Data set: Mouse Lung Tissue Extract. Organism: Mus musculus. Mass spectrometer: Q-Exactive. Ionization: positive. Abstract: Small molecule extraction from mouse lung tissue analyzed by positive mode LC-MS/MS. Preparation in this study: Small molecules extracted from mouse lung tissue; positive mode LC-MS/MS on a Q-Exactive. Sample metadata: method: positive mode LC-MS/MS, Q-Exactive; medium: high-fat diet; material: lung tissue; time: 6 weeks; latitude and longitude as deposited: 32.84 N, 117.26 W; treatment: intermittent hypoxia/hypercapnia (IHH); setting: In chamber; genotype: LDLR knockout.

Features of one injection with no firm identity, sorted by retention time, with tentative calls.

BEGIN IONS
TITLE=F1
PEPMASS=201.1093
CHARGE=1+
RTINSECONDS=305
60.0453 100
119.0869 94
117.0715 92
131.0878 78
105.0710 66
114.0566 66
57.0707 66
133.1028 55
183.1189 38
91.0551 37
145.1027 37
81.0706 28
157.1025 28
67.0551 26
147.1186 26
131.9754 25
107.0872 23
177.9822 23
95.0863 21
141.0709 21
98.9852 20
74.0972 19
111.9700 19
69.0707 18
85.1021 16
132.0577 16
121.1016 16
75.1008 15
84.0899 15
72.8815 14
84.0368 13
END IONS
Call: Low-mass fragments fit 85.1021 C6H13+, 57.0707 C4H9+.

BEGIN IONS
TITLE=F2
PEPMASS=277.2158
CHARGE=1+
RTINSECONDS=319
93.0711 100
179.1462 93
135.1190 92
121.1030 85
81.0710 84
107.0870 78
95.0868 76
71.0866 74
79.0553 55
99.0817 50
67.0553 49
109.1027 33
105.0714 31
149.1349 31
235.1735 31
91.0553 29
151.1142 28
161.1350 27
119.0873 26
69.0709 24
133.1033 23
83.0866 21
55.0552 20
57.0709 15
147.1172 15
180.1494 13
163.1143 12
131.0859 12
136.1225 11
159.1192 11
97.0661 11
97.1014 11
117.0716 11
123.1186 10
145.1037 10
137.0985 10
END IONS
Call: Low-mass fragments fit 147.1172 C11H15+, 131.0859 C10H11+, 97.1014 C7H13+, 91.0553 C7H7+, 83.0866 C6H11+, 81.0710 C6H9+, 79.0553 C6H7+, 71.0866 C5H11+, 69.0709 C5H9+, 67.0553 C5H7+, 57.0709 C4H9+, 55.0552 C4H7+.

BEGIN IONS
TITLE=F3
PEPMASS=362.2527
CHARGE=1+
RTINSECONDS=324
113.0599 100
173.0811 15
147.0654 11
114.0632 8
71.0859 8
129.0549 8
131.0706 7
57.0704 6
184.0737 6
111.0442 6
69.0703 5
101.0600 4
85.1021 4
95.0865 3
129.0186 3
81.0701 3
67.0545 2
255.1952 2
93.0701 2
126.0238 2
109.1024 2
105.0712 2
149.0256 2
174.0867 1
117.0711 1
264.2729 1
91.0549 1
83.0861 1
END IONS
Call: Ranked ion formulas (unconfirmed): C18H36NO6+ (92% of fragment height). Under C18H36NO6+: main product ions: 173.0811 C8H13O4+, 147.0654 C6H11O4+, 131.0706 C6H11O3+, 129.0549 C6H9O3+, 113.0599 C6H9O2+, 111.0442 C6H7O2+, 101.0600 C5H9O2+, 71.0859 C5H11+, 69.0703 C5H9+, 57.0704 C4H9+.

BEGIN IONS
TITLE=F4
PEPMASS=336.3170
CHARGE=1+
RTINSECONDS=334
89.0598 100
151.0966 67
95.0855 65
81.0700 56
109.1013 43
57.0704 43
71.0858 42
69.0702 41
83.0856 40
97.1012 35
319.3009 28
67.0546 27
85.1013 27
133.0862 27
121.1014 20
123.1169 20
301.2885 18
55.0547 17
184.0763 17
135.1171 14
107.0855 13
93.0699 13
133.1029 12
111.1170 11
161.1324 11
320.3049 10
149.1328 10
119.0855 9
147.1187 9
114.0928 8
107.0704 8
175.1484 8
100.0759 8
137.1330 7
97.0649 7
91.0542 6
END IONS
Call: Low-mass fragments fit 135.1171 C10H15+, 123.1169 C9H15+, 121.1014 C9H13+, 119.0855 C9H11+, 111.1170 C8H15+, 109.1013 C8H13+, 107.0855 C8H11+, 107.0704 C4H11O3+, 97.1012 C7H13+, 95.0855 C7H11+, 93.0699 C7H9+, 91.0542 C7H7+, 89.0598 C4H9O2+, 85.1013 C6H13+, 83.0856 C6H11+, 81.0700 C6H9+, 71.0858 C5H11+, 69.0702 C5H9+, 67.0546 C5H7+, 57.0704 C4H9+, 55.0547 C4H7+.

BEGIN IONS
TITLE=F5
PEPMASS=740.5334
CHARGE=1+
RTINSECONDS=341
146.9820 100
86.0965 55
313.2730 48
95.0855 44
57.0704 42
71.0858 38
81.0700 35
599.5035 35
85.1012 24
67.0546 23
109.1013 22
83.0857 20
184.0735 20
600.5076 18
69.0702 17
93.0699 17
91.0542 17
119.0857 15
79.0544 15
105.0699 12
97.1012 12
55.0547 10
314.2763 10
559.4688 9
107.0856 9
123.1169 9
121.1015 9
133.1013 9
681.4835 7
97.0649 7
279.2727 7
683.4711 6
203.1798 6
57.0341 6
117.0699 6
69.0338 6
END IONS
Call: Low-mass fragments fit 133.1013 C10H13+, 123.1169 C9H15+, 121.1015 C9H13+, 119.0857 C9H11+, 117.0699 C9H9+, 109.1013 C8H13+, 107.0856 C8H11+, 105.0699 C8H9+, 97.1012 C7H13+, 95.0855 C7H11+, 93.0699 C7H9+, 91.0542 C7H7+, 86.0965 C5H12N+, 85.1012 C6H13+, 83.0857 C6H11+, 81.0700 C6H9+, 79.0544 C6H7+, 71.0858 C5H11+, 69.0702 C5H9+, 67.0546 C5H7+, 57.0704 C4H9+, 57.0341 C3H5O+, 55.0547 C4H7+.

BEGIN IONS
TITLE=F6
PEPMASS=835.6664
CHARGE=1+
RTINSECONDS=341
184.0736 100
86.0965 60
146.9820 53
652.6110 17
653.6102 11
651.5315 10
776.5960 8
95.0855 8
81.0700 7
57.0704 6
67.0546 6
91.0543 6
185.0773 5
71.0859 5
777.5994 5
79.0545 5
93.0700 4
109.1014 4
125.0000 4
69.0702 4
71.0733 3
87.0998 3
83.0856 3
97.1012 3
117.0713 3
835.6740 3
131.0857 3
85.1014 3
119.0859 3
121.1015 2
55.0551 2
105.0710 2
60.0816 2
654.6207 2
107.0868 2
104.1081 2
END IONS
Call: Best ion formula, uncertain: C47H93N2NaO6P+. (p = 0.65).
Annotated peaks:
57.0704: C4H9+
67.0546: C5H7+
71.0859: C5H11+
79.0545: C6H7+
81.0700: C6H9+
86.0965: C5H12N+
91.0543: C7H7+
93.0700: C7H9+
95.0855: C7H11+
146.9820: C2H5NaO4P+
776.5960: C44H84NNaO6P+ (loss of C3H9N)
835.6740: C47H93N2NaO6P+ precursor

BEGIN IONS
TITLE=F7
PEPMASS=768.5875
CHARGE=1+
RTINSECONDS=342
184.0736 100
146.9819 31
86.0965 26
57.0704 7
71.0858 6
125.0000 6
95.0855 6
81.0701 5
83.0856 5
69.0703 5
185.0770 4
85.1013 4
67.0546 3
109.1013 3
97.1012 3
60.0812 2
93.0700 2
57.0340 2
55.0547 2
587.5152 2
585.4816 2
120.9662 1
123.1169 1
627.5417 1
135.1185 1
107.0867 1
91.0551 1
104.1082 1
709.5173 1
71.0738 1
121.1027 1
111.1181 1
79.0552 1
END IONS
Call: Best ion formula, uncertain: C44H83NO7P+. Likely class: Glycerophospholipids. (p = 0.85).
Annotated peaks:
57.0704: C4H9+
69.0703: C5H9+
71.0858: C5H11+
81.0701: C6H9+
83.0856: C6H11+
85.1013: C6H13+
86.0965: C5H12N+
95.0855: C7H11+
125.0000: C2H6O4P+
184.0736: C5H15NO4P+

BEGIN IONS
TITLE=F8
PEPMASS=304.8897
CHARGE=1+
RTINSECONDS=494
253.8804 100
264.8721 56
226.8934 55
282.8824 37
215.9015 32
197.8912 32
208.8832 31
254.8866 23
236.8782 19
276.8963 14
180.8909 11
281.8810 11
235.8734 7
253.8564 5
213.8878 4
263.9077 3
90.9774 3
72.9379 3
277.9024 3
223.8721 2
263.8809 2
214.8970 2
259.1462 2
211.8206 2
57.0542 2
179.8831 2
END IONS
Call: Reads as inorganic or metal-containing ion. (p = 0.80)
